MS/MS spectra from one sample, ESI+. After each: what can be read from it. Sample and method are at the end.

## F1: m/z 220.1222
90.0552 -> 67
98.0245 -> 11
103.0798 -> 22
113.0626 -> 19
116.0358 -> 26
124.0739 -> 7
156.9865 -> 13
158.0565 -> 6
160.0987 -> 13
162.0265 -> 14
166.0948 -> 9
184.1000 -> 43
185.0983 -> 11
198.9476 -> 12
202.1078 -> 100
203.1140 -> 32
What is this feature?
[M+H]+ of C9H17NO5, probably pantothenic acid, CC(C)(CO)C(O)C(=O)NCCC(=O)O. Likely class: Organooxygen compounds. Retention 0.8 min.
Assigned peaks: 90.0552 = C3H8NO2+; 98.0245 = C4H4NO2+; 116.0358 = C4H6NO3+ from *C(=O)NCCC(=O)O; 160.0987 = C7H14NO3+ from *CNC(=O)C(O)C(C)(C)CO; 202.1078 = C9H16NO4+ (loss of H2O)
Chance of each structure for C9H17NO5 [M+H]+: pantothenic acid, CC(C)(CO)C(O)C(=O)NCCC(=O)O, p=0.90; other, p=0.10

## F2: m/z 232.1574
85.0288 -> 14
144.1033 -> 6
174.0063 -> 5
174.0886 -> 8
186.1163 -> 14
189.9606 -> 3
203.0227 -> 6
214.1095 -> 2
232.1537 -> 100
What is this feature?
Best ion formula, uncertain: C11H22NO4+. A better scan would help confirm this. Retention 0.8 min.

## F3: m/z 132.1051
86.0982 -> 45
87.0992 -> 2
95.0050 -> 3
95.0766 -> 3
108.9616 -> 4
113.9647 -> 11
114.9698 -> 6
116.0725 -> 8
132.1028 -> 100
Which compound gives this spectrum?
Precursor loses CH2O2 to 86.0982. Low-mass fragments fit 116.0725 C5H10NO2+, 86.0982 C5H12N+. Retention 0.8 min.

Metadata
Organism or sample type: Homo sapiens
Acquired on: maXis
Study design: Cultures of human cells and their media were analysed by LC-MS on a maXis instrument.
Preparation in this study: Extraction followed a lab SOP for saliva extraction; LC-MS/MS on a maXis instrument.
Method: maXis
Material: cell culture
Title: Human cell cultures
